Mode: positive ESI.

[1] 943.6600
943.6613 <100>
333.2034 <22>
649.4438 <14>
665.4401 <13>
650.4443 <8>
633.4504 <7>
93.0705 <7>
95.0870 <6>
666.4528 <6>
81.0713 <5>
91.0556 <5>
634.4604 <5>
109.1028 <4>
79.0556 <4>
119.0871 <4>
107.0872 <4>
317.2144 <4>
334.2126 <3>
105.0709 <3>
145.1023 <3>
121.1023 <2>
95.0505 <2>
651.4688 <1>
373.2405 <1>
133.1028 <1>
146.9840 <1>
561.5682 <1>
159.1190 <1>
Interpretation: Small ions: 145.1023 C11H13+, 121.1023 C9H13+, 105.0709 C8H9+, 93.0705 C7H9+. No formula scored well. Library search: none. Elutes at 6.8 min.

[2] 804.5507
146.9818 <100> [C2H5NaO4P+]
621.4850 <41>
86.0970 <39> [C5H12N+]
804.5508 <24> [precursor]
745.4775 <23> [C41H71NaO8P+ (C3H9N lost)]
622.4882 <20>
746.4803 <13>
81.0705 <12> [C6H9+]
95.0860 <11> [C7H11+]
599.5028 <8>
623.4946 <5>
109.1016 <5> [C8H13+]
747.4869 <4>
93.0704 <4> [C7H9+]
600.5085 <4> [C33H72NNaO4P+]
465.2374 <3>
79.0548 <3>
121.1015 <3>
123.1169 <3>
87.1004 <3>
107.0859 <2>
83.0861 <2>
309.2793 <2>
133.1014 <2>
Interpretation: Tentatively the lipid PC 36:4 (C44H80NO8P, [M+Na]+). Elutes at 6.9 min.

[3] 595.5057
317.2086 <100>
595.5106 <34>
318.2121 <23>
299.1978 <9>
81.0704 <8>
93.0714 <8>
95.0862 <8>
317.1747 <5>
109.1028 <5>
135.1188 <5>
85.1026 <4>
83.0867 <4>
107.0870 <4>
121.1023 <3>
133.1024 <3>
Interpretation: Small ions: 95.0862 C7H11+, 81.0704 C6H9+. No formula scored well. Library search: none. Elutes at 6.9 min.

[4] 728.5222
599.5032 <100> [C39H67O4+ (CH8NO4P lost)]
600.5067 <56>
81.0705 <44> [C6H9+]
95.0860 <40> [C7H11+]
109.1016 <18> [C8H13+]
601.5140 <15>
93.0704 <14> [C7H9+]
123.1171 <12> [C9H15+]
169.0260 <12> [C4H10O5P+]
79.0549 <10> [C6H7+]
107.0859 <9> [C8H11+]
121.1015 <9> [C9H13+]
263.2368 <9> [C18H31O+]
133.1013 <8> [C10H13+]
83.0861 <8> [C6H11+]
135.1169 <7> [C10H15+]
184.0734 <6> [C5H15NO4P+]
91.0548 <6> [C7H7+]
147.1169 <6> [C11H15+]
97.1017 <6> [C7H13+]
137.1324 <5> [C10H17+]
105.0703 <5> [C8H9+]
337.2749 <5> [C21H37O3+]
113.0014 <5>
149.1345 <5>
119.0860 <5> [C9H11+]
161.1324 <4> [C12H17+]
163.1481 <4> [C12H19+]
Interpretation: Tentative composition C40H75NO8P+. Elutes at 6.9 min.

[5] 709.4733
134.9818 <100> [CH5NaO4P+]
597.4851 <72>
598.4888 <37>
709.4686 <31>
95.0860 <18> [C7H11+]
575.5032 <18>
81.0705 <17> [C6H9+]
599.4982 <15>
469.2922 <14> [C22H46O8P+]
109.1016 <9> [C8H13+]
236.1490 <8>
576.5070 <8>
93.0703 <7> [C7H9+]
333.2030 <6> [C18H30NaO4+]
83.0861 <6> [C6H11+]
123.1170 <5> [C9H15+]
79.0548 <4> [C6H7+]
453.2365 <4> [C22H39NaO6P+]
107.0856 <4>
85.1017 <4>
121.1013 <3>
472.3618 <3>
135.1165 <3>
97.1017 <3>
349.1967 <3>
347.1805 <3>
467.2733 <3>
91.0548 <3>
Interpretation: C38H71NaO8P+; most likely C38H71O8P as [M+Na]+. No structure assigned. Likely class: Glycerophospholipids. Elutes at 6.9 min.
Candidates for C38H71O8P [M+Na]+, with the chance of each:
  30% CCCCCC=CCC=CCCCCCCCC(=O)OC(COC(=O)CCCCCCCCCCCCCCC)COP(=O)(O)OC
  7% CCCC=CCC=CCCCCCCCC(=O)OC(COC(=O)CCCCCCCCCCCCCCCCC)COP(=O)(O)OC
  63% other

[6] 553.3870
313.1806 <100> [C15H30NaO3S+]
314.1836 <21>
311.2939 <19> [C20H39O2+]
95.0860 <14> [C7H11+]
81.0705 <13> [C6H9+]
199.1327 <13> [C11H19O3+]
109.1015 <10> [C8H13+]
119.0873 <8>
133.1014 <8> [C10H13+]
105.0705 <8> [C8H9+]
121.1029 <8>
97.1017 <7> [C7H13+]
83.0863 <7> [C6H11+]
145.1033 <7>
147.1168 <7> [C11H15+]
263.1989 <7> [C15H28NaO2+]
135.1182 <6>
85.1026 <6>
107.0871 <6>
159.1190 <6>
93.0714 <5>
161.1346 <5>
91.0558 <4>
303.2361 <4> [C17H35O2S+]
123.1184 <4>
173.1346 <4>
131.0864 <3>
289.2188 <3>
Interpretation: Tentative composition C30H58NaO5S+. A better scan would help confirm this. Elutes at 6.9 min.
Candidates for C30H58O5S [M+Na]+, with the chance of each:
  20% Didodecyl 3,3'-sulphinylbispropionate, CCCCCCCCCCCCOC(=O)CC[S+]([O-])CCC(=O)OCCCCCCCCCCCC
  80% other

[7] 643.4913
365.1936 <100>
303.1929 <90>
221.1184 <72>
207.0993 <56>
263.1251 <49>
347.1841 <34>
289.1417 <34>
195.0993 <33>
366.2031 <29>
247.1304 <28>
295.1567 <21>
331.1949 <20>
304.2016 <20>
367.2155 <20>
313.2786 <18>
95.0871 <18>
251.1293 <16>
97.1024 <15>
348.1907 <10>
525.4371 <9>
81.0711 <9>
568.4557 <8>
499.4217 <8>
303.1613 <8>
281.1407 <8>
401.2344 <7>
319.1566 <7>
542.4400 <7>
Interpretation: No formula scored well. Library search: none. Elutes at 6.9 min.

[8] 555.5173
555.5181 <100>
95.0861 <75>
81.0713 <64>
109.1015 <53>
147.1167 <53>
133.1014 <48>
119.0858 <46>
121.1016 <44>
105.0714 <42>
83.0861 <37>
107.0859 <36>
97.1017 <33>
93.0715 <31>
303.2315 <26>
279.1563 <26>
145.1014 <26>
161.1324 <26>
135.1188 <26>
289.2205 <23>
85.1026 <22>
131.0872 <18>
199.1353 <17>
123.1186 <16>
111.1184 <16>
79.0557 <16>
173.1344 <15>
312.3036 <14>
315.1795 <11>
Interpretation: Small ions: 161.1324 C12H17+, 147.1167 C11H15+, 145.1014 C11H13+, 133.1014 C10H13+, 121.1016 C9H13+, 119.0858 C9H11+, 109.1015 C8H13+, 107.0859 C8H11+, 97.1017 C7H13+, 95.0861 C7H11+, 83.0861 C6H11+. No formula scored well. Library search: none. Elutes at 6.9 min.

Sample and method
Species: Zea mays
Instrument: Q-Exactive
Run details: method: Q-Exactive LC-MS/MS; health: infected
Title: 3D-Maize I
Tags: Maize, Metabolomics, LC-MS/MS
